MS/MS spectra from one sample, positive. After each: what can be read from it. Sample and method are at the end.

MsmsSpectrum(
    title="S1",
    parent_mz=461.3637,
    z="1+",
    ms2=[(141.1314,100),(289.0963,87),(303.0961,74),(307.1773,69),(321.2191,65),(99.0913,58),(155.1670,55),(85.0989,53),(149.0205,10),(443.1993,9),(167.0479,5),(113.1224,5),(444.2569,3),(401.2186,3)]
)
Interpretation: Tentative composition C29H49O4+. This scan alone may not settle the call. Some main peaks are unassigned, so the spectrum may be mixed. It comes off at 15.8 min.

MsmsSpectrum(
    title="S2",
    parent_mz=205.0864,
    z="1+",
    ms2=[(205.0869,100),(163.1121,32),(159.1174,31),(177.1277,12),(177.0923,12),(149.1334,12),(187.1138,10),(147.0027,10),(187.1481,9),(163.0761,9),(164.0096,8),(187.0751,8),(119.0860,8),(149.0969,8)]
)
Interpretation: Tentative composition C12H13O3+. This scan alone may not settle the call. It comes off at 15.5 min.

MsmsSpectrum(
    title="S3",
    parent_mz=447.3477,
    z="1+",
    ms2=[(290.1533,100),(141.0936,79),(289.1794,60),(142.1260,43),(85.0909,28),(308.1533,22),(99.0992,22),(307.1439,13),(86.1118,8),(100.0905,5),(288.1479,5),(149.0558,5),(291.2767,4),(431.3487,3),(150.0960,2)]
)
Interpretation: The ion is C28H47O4+. Some main peaks are unassigned, so the spectrum may be mixed. It comes off at 15.7 min.

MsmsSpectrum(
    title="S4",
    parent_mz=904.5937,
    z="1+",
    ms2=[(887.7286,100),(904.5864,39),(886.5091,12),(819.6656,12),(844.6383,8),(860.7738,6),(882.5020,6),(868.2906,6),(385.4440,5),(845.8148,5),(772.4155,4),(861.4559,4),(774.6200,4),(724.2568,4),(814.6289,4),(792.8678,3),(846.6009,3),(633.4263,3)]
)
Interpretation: Tentative composition C47H87NO13P+. Some main peaks are unassigned, so the spectrum may be mixed. It comes off at 16.9 min.

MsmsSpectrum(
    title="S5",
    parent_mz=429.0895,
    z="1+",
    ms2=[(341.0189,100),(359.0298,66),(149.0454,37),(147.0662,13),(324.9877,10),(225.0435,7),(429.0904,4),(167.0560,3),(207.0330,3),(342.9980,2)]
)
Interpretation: Likely siloxane background ion. It comes off at 16.3 min.

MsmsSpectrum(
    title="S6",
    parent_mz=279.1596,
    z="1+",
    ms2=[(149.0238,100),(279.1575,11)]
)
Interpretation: C16H23O4+; most likely C16H22O4 as [M+H]+. No structure assigned. It comes off at 14.9 min.
Fragment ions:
- 149.0238 C8H5O3+ (loss of C8H18O)
- 279.1575 C16H23O4+ precursor
Candidates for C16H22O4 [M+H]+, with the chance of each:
- Dibutyl phthalate, CCCCOC(=O)c1ccccc1C(=O)OCCCC (30%)
- Octyl hydrogen phthalate, CCCCCCCCOC(=O)c1ccccc1C(=O)O (7%)
- Diisobutyl phthalate, CC(C)COC(=O)c1ccccc1C(=O)OCC(C)C (6%)
- not listed (57%)

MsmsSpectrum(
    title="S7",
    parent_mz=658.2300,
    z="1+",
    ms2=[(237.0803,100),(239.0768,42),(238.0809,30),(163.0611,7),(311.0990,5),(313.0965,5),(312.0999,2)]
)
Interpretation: Formula candidates: C37H40NO6S2+ (score 0.12, explains 100%). It comes off at 16.5 min.

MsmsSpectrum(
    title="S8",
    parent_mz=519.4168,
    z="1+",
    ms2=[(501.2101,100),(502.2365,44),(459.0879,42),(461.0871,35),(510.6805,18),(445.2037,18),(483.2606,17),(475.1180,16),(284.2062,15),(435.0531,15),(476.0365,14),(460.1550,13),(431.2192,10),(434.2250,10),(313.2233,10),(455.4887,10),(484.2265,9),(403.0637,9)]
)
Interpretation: Tentative composition C31H55N2O4+. This scan alone may not settle the call. It comes off at 15.9 min.

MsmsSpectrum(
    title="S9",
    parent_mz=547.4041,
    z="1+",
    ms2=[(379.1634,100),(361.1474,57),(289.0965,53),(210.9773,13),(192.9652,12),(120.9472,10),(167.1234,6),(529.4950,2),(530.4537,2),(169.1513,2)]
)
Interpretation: Tentative composition C30H59O6S+. This scan alone may not settle the call. Some main peaks are unassigned, so the spectrum may be mixed. It comes off at 16.8 min.

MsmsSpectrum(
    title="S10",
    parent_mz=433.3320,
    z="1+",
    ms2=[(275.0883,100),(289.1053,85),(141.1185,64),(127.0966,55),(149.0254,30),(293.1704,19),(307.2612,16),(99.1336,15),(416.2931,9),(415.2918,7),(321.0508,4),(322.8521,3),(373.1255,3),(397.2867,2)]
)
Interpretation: The ion is C27H45O4+. This scan alone may not settle the call. Some main peaks are unassigned, so the spectrum may be mixed. It comes off at 14.9 min.

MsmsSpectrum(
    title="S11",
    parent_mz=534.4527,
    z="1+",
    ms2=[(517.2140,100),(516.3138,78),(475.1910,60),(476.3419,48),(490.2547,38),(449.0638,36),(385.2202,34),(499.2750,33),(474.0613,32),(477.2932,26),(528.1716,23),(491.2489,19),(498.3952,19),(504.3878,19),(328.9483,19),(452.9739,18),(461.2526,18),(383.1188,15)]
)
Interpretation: Tentative composition C33H60NO4+. This scan alone may not settle the call. Some main peaks are unassigned, so the spectrum may be mixed. It comes off at 15.2 min.

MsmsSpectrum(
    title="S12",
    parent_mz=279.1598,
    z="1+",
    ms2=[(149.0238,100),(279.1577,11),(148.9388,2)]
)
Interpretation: C16H23O4+; most likely C16H22O4 as [M+H]+. No structure assigned. Likely class: Benzene and substituted derivatives. It comes off at 15.9 min.
Fragment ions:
- 149.0238 C8H5O3+ (loss of C8H18O)
- 279.1577 C16H23O4+ precursor
Candidates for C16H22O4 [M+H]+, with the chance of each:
- Diisobutyl phthalate, CC(C)COC(=O)c1ccccc1C(=O)OCC(C)C (30%)
- Dibutyl phthalate, CCCCOC(=O)c1ccccc1C(=O)OCCCC (7%)
- Octyl hydrogen phthalate, CCCCCCCCOC(=O)c1ccccc1C(=O)O (6%)
- not listed (57%)

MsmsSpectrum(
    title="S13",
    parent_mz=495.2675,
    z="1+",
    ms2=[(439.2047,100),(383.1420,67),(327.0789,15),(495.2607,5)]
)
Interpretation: [M+H]+ of C30H39O4P; best candidate, uncertain: tris(4-tert-butylphenyl) phosphate, CC(C)(C)c1ccc(OP(=O)(Oc2ccc(C(C)(C)C)cc2)Oc2ccc(C(C)(C)C)cc2)cc1. It comes off at 15.0 min.
Fragment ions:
- 327.0789 C18H16O4P+ (loss of C12H24)
- 383.1420 C22H24O4P+ (loss of C8H16)
- 439.2047 C26H32O4P+ (loss of C4H8)
Candidates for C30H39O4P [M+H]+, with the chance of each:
- tris(4-tert-butylphenyl) phosphate, CC(C)(C)c1ccc(OP(=O)(Oc2ccc(C(C)(C)C)cc2)Oc2ccc(C(C)(C)C)cc2)cc1 (53%)
- Tris(tert-butylphenyl) phosphate, CC(C)(C)c1ccccc1OP(=O)(Oc1ccccc1C(C)(C)C)Oc1ccccc1C(C)(C)C (9%)
- tris[4-(2-methylpropyl)phenyl] phosphate, CC(C)Cc1ccc(OP(=O)(Oc2ccc(CC(C)C)cc2)Oc2ccc(CC(C)C)cc2)cc1 (6%)
- not listed (32%)

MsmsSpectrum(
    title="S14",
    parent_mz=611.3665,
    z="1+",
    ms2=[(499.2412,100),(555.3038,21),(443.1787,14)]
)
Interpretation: Tentative composition C40H52O3P+. It comes off at 15.7 min.
Fragment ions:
- 443.1787 C28H28O3P+ (loss of C12H24)
- 499.2412 C32H36O3P+ (loss of C8H16)
- 555.3038 C36H44O3P+ (loss of C4H8)
Candidates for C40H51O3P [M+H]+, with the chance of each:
- CC(C)(C)c1ccc(OP(Oc2ccc(-c3ccccc3)cc2)Oc2ccc(C(C)(C)C)cc2C(C)(C)C)c(C(C)(C)C)c1 (in silico) (10%)
- not listed (90%)

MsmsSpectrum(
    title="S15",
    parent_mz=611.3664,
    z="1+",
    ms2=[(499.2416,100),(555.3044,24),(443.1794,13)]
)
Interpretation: Tentative composition C40H52O3P+. It comes off at 16.2 min.
Fragment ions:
- 443.1794 C28H28O3P+ (loss of C12H24)
- 499.2416 C32H36O3P+ (loss of C8H16)
- 555.3044 C36H44O3P+ (loss of C4H8)
Candidates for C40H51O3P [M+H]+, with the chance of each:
- CC(C)(C)c1ccc(OP(Oc2ccc(-c3ccccc3)cc2)Oc2ccc(C(C)(C)C)cc2C(C)(C)C)c(C(C)(C)C)c1 (in silico) (10%)
- not listed (90%)

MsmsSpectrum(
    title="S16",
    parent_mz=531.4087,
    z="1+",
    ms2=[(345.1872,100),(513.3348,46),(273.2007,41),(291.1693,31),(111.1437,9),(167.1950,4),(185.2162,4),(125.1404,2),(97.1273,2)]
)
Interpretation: Tentative composition C30H59O5S+. This scan alone may not settle the call. Some main peaks are unassigned, so the spectrum may be mixed. It comes off at 16.4 min.

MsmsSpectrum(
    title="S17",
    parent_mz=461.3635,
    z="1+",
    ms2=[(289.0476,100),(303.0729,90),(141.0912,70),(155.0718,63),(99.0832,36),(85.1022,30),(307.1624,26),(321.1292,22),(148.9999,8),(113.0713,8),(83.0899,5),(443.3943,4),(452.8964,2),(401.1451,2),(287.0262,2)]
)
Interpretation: The ion is C29H49O4+. This scan alone may not settle the call. Some main peaks are unassigned, so the spectrum may be mixed. It comes off at 16.9 min.

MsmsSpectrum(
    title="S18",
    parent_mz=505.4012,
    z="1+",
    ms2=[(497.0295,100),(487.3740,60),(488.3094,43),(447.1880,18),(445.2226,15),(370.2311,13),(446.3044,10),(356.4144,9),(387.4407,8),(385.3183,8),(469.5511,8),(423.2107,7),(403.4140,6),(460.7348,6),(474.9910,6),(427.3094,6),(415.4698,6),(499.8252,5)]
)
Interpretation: Tentative composition C30H53N2O4+. This scan alone may not settle the call. Some main peaks are unassigned, so the spectrum may be mixed. It comes off at 16.2 min.

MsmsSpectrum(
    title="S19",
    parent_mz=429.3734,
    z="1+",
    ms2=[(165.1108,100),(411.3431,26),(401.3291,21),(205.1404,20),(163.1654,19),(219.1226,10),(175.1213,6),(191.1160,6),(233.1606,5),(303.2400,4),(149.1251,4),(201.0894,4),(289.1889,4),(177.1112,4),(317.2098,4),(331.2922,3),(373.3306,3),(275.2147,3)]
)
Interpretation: Tentative composition C29H49O2+. This scan alone may not settle the call. Some main peaks are unassigned, so the spectrum may be mixed. It comes off at 15.7 min.

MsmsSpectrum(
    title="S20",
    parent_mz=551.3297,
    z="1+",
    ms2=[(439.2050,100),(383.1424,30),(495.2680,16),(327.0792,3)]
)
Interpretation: [M+H]+ of C34H47O4P; best candidate, uncertain: bis(2,4-ditert-butylphenyl) phenyl phosphate, CC(C)(C)c1ccc(OP(=O)(Oc2ccccc2)Oc2ccc(C(C)(C)C)cc2C(C)(C)C)c(C(C)(C)C)c1. Likely class: Organic phosphoric acids and derivatives. It comes off at 14.9 min.
Fragment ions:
- 383.1424 C22H24O4P+ (loss of C12H24)
- 439.2050 C26H32O4P+ (loss of C8H16)
- 495.2680 C30H40O4P+ (loss of C4H8)
Candidates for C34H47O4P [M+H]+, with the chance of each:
- bis(2,4-ditert-butylphenyl) phenyl phosphate, CC(C)(C)c1ccc(OP(=O)(Oc2ccccc2)Oc2ccc(C(C)(C)C)cc2C(C)(C)C)c(C(C)(C)C)c1 (55%)
- not listed (45%)

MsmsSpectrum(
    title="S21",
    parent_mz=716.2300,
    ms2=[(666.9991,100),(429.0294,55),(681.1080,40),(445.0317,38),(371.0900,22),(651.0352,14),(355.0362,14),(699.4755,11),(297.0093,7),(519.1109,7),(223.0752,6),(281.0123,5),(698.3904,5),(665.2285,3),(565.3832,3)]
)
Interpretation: Likely siloxane background ion. This scan alone may not settle the call. It comes off at 15.2 min.

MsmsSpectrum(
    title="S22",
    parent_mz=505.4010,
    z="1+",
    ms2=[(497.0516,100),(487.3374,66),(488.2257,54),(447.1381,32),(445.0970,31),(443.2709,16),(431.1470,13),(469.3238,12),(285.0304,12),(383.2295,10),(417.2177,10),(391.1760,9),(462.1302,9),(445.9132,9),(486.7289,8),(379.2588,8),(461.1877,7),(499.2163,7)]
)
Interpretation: Tentative composition C30H53N2O4+. This scan alone may not settle the call. Some main peaks are unassigned, so the spectrum may be mixed. It comes off at 16.6 min.

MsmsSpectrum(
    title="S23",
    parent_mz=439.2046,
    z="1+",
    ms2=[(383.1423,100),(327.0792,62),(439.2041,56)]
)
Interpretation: C26H32O4P+; most likely C26H31O4P as [M+H]+. No structure assigned. It comes off at 15.0 min.
Fragment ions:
- 327.0792 C18H16O4P+ (loss of C8H16)
- 383.1423 C22H24O4P+ (loss of C4H8)
- 439.2041 C26H32O4P+ precursor
Candidates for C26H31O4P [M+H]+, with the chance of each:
- bis(4-tert-butylphenyl) phenyl phosphate, CC(C)(C)c1ccc(OP(=O)(Oc2ccccc2)Oc2ccc(C(C)(C)C)cc2)cc1 (30%)
- bis(2-tert-butylphenyl) phenyl phosphate, CC(C)(C)c1ccccc1OP(=O)(Oc1ccccc1)Oc1ccccc1C(C)(C)C (12%)
- (2,4-ditert-butylphenyl) diphenyl phosphate, CC(C)(C)c1ccc(OP(=O)(Oc2ccccc2)Oc2ccccc2)c(C(C)(C)C)c1 (3%)
- not listed (55%)

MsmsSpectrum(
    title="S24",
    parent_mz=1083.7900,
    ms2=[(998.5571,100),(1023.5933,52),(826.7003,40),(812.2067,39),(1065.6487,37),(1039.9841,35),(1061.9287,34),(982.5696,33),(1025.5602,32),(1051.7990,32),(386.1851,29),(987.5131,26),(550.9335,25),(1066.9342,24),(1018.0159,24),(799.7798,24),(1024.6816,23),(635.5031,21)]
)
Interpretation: Tentative composition C60H116NaO10S2+. Another ion of the same compound would help confirm this. It comes off at 16.5 min.

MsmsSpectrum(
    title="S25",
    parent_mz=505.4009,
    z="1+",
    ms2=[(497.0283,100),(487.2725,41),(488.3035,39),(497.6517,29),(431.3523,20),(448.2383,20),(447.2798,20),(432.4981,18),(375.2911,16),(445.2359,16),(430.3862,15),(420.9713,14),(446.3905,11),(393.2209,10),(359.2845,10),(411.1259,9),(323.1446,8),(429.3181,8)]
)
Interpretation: Tentative composition C30H53N2O4+. This scan alone may not settle the call. Some main peaks are unassigned, so the spectrum may be mixed. It comes off at 15.7 min.

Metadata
Sample origin: Homo sapiens
Instrument: LTQ Velos ETD
Clinical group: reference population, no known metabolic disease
Material: cerebrospinal fluid
Method: LC-MS/MS lipidomics, positive mode
Study: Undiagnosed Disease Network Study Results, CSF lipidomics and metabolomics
